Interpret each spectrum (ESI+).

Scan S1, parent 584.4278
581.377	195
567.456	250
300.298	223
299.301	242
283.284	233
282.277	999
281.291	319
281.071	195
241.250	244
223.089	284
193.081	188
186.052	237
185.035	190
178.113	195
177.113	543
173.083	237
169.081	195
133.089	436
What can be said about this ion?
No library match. Formula: undetermined. Observed at 750 s.

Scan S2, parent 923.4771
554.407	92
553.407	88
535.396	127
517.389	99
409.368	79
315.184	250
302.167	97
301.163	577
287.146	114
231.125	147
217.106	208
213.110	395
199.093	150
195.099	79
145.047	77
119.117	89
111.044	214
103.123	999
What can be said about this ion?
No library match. Formula: undetermined. Fragments with one fitting formula: 119.117 C5H15N2O+, 103.123 C5H15N2+. Observed at 859 s.

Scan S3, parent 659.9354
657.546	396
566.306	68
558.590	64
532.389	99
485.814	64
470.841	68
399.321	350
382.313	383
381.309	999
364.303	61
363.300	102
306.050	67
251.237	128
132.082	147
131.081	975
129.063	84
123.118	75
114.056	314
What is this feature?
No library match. Formula: undetermined. Fragments with one fitting formula: 123.118 C9H15+, 114.056 C5H8NO2+. Observed at 873 s.

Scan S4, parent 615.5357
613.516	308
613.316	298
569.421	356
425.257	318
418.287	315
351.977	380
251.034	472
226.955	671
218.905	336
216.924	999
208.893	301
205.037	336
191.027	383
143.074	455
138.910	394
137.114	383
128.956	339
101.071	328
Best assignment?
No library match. Formula: undetermined. Fragments with one fitting formula: 101.071 C4H9N2O+. Observed at 1204 s.

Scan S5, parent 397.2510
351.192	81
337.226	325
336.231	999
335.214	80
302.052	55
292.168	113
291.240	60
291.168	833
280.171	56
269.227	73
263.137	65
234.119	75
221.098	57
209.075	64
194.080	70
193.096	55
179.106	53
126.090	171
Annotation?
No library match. Tentative formulas, best first: C24H33N2O3+ (89% of fragment height). Observed at 1224 s.

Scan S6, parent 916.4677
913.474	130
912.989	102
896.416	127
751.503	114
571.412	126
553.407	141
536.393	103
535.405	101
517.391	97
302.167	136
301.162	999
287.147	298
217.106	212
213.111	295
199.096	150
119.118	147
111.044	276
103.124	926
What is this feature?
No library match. Formula: undetermined. Fragments with one fitting formula: 119.118 C5H15N2O+, 103.124 C5H15N2+. Observed at 1227 s.

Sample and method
Source given for the study: Colostethus panamansis
Instrument: maXis
This injection: extract: ethyl acetate; medium: R2A broth; setting: dorsal skin
Title: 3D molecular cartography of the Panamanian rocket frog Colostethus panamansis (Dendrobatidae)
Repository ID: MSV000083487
